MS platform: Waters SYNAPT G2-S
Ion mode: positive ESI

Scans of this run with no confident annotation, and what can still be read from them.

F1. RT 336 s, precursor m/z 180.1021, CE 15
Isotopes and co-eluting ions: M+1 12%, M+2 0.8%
104.049 73 C7H6N+ (C3H8O2 lost)
105.059 80
106.065 111 C7H8N+ (C3H6O2 lost)
107.073 111
115.055 81 C9H7+ (CH7NO2 lost)
115.065 97
119.075 111
120.081 976 C8H10N+ (C2H4O2 lost)
120.086 190
121.066 126
121.084 264
121.089 999
122.060 121 C7H8NO+ (C3H6O lost)
122.094 97
124.050 77
124.074 82
134.098 92 C9H12N+ (CH2O2 lost)
138.092 218 C8H12NO+ (C2H2O lost)
154.068 164
162.090 111
165.071 106
180.103 619 C10H14NO2+ (precursor)
Interpretation: Ion C10H14NO2+, likely [M+H]+ of C10H13NO2; structure open. Confidence 0.79.

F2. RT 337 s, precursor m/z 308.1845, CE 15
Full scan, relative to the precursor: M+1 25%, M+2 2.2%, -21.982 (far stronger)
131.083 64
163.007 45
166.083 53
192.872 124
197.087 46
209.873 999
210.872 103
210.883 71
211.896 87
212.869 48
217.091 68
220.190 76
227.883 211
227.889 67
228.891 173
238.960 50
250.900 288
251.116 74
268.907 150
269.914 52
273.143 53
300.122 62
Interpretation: Tentative composition C15H27NNaO4+. This ion alone may not settle the call. Much of the strong signal is not assigned to this ion.

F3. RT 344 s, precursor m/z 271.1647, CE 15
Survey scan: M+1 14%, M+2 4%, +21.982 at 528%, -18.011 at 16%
120.996 93
121.101 125 C9H13+
129.065 143 C5H9N2O2+
129.071 100 C10H9+
130.050 999 C5H8NO3+
131.088 151
145.066 96 C10H9O+
145.101 119 C11H13+
146.072 113
147.042 93
150.914 182
155.085 127 C12H11+
171.054 101
181.100 130
181.960 142
188.919 104
189.163 107
204.848 93
212.867 87
225.166 90
244.006 113
253.196 194
Interpretation: Ion C13H23N2O4+, likely [M+H]+ of C13H22N2O4; structure open. Class: Carboxylic acids and derivatives. This scan alone may not settle the call. Confidence 0.72.

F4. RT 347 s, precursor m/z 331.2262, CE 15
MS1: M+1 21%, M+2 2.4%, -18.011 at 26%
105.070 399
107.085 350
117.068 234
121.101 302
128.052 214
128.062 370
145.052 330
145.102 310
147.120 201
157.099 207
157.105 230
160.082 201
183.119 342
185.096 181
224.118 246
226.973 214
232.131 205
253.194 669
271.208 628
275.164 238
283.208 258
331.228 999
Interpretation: The ion is C21H31O3+.

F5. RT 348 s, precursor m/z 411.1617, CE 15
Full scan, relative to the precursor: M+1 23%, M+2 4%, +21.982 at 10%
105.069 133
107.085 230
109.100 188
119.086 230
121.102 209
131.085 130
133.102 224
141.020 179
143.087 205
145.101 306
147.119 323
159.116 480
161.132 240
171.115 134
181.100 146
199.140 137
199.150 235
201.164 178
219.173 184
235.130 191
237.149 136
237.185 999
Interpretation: Neutral losses: C6H8O6 to 235.130. Small ions: 143.087 C11H11+, 133.102 C10H13+, 131.085 C10H11+, 121.102 C9H13+, 119.086 C9H11+, 107.085 C8H11+.

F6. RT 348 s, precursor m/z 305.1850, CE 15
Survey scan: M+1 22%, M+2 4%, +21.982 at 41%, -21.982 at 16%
106.065 65 C7H8N+
108.082 60 C7H10N+
110.098 57
119.085 71 C9H11+
120.081 395 C8H10N+
121.090 207
124.076 54 C7H10NO+
136.113 59 C9H14N+
138.091 152 C8H12NO+
147.072 61
147.116 49 C11H15+
162.088 54
180.102 999 C10H14NO2+
181.106 157
245.165 66 C15H21N2O+ (C2H4O2 lost)
Interpretation: The ion is C17H25N2O3+. This scan alone may not settle the call. Confidence 0.96.

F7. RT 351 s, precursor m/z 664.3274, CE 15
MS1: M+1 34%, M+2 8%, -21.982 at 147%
180.103 50 C10H14NO2+
414.268 43 C18H40NO9+
470.287 73
487.282 42
487.290 107
488.296 999
489.290 97 C21H45O12+
489.301 190
607.174 75
664.326 165 C32H51NNaO12+ (precursor)
Interpretation: Tentative composition C32H51NNaO12+. Class: Steroids and steroid derivatives. Confidence 0.60.
Possible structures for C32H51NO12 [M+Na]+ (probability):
CC(CCC(=O)NCC(=O)O)C1CCC2C3C(O)CC4CC(OC5OC(C(=O)O)C(O)C(O)C5O)CCC4(C)C3CC(O)C12C (0.20)
not listed (0.80)

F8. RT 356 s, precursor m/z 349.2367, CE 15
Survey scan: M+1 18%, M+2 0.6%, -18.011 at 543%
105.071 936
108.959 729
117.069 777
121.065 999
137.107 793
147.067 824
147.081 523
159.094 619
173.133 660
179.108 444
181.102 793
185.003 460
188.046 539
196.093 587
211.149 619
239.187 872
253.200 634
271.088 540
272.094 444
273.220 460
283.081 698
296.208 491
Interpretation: Tentative composition C21H33O4+. Much of the strong signal is not assigned to this ion.

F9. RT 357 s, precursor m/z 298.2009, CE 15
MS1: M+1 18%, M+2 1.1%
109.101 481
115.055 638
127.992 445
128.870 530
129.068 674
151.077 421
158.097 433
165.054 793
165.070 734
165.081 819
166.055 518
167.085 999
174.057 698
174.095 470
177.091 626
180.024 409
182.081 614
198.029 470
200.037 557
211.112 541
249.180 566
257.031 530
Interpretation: The ion is C16H28NO4+. This scan alone may not settle the call. Much of the strong signal is not assigned to this ion.

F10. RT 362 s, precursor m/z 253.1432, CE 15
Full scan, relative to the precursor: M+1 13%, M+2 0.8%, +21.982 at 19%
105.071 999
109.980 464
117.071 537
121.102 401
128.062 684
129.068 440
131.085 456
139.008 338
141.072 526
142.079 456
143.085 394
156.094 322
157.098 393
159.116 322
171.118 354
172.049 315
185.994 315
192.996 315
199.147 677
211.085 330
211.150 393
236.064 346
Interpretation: Tentative composition C14H21O4+. Much of the strong signal is not assigned to this ion.

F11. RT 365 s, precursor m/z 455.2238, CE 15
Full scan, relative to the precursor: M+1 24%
135.117 51 C10H15+
147.114 40
166.087 54
167.068 217 C7H12NaO3+
167.088 42
265.048 45
278.180 42
279.156 999 C14H24NaO4+
279.188 98
279.196 420
280.162 163
281.172 57 C14H26NaO4+
301.132 53
308.083 54
389.064 51
455.229 59 C21H36NaO9+ (precursor)
Interpretation: Ion C21H36NaO9+, likely [M+Na]+ of C21H36O9; structure open. This scan alone may not settle the call. Confidence 0.72.

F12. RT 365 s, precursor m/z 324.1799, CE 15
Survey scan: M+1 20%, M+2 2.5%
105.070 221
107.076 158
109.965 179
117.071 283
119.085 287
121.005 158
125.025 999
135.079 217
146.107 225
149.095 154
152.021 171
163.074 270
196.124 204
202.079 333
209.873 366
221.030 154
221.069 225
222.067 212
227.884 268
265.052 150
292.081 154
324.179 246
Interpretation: Tentative composition C17H26NO5+. This ion alone may not settle the call. Much of the strong signal is not assigned to this ion.

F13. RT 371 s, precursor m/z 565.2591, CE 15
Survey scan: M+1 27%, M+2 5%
389.228 999 C21H34NaO5+
390.232 317
391.237 51
565.258 765 C27H42NaO11+ (precursor)
Interpretation: Tentative composition C27H42NaO11+. This scan alone may not settle the call. Confidence 0.79.

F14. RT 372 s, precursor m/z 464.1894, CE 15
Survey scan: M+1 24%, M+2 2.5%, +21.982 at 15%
115.055 80 C9H7+
119.086 49 C9H11+
131.086 65 C10H11+
133.102 48 C10H13+
137.058 87
143.085 51 C11H11+
145.102 53 C11H13+
147.117 51 C11H15+
171.043 88 C11H7O2+
173.096 53 C12H13O+
175.075 97 C11H11O2+
185.125 55
203.070 682 C12H11O3+
204.072 83
211.148 83 C16H19+
243.136 53
288.159 999 C17H22NO3+
289.157 70 C21H21O+
289.164 138
307.169 97 C21H23O2+
394.250 104
445.256 55
Interpretation: Ion C23H30NO9+, likely [M+H]+ of C23H29NO9; structure open. Class: Organooxygen compounds. This scan alone may not settle the call. Confidence 0.90.
Possible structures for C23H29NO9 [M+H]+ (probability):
COc1cc(C=CC=CC(=O)N2CCCCC2)ccc1OC1OC(C(=O)O)C(O)C(O)C1O (in silico) (0.19)
COc1ccc(C=CC=CC(=O)N2CCCCC2)cc1OC1OC(C(=O)O)C(O)C(O)C1O (in silico) (0.03)
not listed (0.78)

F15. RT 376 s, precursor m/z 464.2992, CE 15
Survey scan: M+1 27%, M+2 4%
105.071 400 C8H9+
121.102 299 C9H13+
131.086 260 C10H11+
145.100 512 C11H13+
147.119 200
159.116 243 C12H15+
173.134 208 C13H17+
183.117 192 C14H15+
196.042 189
199.148 492 C15H19+
203.070 282 C12H11O3+
211.150 263
243.138 215 C16H19O2+
288.156 216
288.162 209 C17H22NO3+
289.140 202
325.251 999 C23H33O+
326.254 326
335.235 226 C24H31O+
353.246 404 C24H33O2+
371.257 338 C24H35O3+ (C2H7NO3 lost)
464.301 348 C26H42NO6+ (precursor)
Interpretation: Tentative composition C26H42NO6+. Confidence 0.63.

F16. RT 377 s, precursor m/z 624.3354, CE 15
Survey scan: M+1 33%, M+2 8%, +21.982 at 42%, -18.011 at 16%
119.084 171 C9H11+
180.100 226
180.106 187
183.121 372
199.147 185 C15H19+
213.163 204 C16H21+
225.160 262
227.144 232 C16H19O+
251.192 171
319.240 356 C24H31+
320.246 306 C16H34NO5+
337.249 469
337.256 315 C24H33O+
353.141 168
403.067 185
412.285 999 C26H38NO3+
413.286 705
450.232 240 C20H36NO10+
450.291 243
470.155 174
494.658 353
585.234 152
Interpretation: Tentative composition C32H50NO11+. Confidence 0.58.

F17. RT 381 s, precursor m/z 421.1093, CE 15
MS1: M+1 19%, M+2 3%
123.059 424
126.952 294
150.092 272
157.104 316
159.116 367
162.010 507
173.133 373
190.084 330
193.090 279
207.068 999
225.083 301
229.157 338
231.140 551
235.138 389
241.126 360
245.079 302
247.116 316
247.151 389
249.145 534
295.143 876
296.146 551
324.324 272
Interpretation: Neutral losses: C6H8O6 to 245.079. Small ions: 173.133 C13H17+.

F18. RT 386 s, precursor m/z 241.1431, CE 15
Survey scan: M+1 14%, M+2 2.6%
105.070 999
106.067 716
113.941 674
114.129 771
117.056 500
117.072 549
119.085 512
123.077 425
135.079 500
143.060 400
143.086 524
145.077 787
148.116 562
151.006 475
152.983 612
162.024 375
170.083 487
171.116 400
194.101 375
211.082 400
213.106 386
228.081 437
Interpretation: Small ions: 105.070 C8H9+.

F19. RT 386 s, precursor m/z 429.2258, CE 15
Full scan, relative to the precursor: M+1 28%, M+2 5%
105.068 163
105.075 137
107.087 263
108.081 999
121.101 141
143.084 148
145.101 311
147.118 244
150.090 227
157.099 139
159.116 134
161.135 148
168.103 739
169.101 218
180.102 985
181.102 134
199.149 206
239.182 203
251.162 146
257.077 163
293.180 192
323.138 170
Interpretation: Small ions: 169.101 C13H13+, 145.101 C11H13+, 121.101 C9H13+, 108.081 C7H10N+.

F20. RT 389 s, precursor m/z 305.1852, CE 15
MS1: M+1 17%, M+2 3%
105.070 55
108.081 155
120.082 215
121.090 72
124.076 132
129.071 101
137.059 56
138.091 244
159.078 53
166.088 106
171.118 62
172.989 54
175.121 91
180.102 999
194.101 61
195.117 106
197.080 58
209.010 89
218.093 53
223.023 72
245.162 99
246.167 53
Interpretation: Tentative formulas, best first: C17H25N2O3+ 0.56. Top candidate: [M+H]+ of C17H24N2O3. Under C17H25N2O3+: main product ions: 195.117 C15H15+, 180.102 C10H14NO2+, 171.118 C13H15+, 166.088 C9H12NO2+, 159.078 C6H11N2O3+, 138.091 C8H12NO+, 137.059 C8H9O2+, 129.071 C10H9+, 124.076 C7H10NO+, 120.082 C8H10N+, 108.081 C7H10N+, 105.070 C8H9+.

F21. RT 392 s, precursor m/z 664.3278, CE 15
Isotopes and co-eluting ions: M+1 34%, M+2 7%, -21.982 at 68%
413.265 111 C24H38NaO4+
414.269 56 C18H40NO9+
470.285 218
471.293 54
488.297 999 C26H43NNaO6+
489.299 283
491.333 44
664.328 755 C32H51NNaO12+ (precursor)
Interpretation: Tentatively CC(CCC(=O)NCC(=O)O)C1CCC2C3C(O)CC4CC(OC5OC(C(=O)O)C(O)C(O)C5O)CCC4(C)C3CC(O)C12C or a related isomer (C32H51NO12, [M+Na]+). Class: Steroids and steroid derivatives. Confidence 0.52.

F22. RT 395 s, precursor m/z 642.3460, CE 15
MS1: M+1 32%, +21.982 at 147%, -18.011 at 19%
107.085 484 C8H11+
213.165 571 C16H21+
239.154 316
274.825 999
286.221 410
305.209 323 C19H29O3+
319.208 341 C23H27O+
337.251 784 C24H33O+
339.258 397
356.265 316
397.311 693 C27H41O2+
401.289 422 C22H41O6+
412.282 907
412.291 639 C19H42NO8+
415.325 533
430.291 459
430.302 324
431.294 490 C30H39O2+
466.213 379
466.226 484 C20H36NO11+
466.316 559 C26H44NO6+
642.353 327 C32H52NO12+ (precursor)
Interpretation: The ion is C32H52NO12+. Class: Steroids and steroid derivatives. This scan alone may not settle the call. Confidence 0.97.
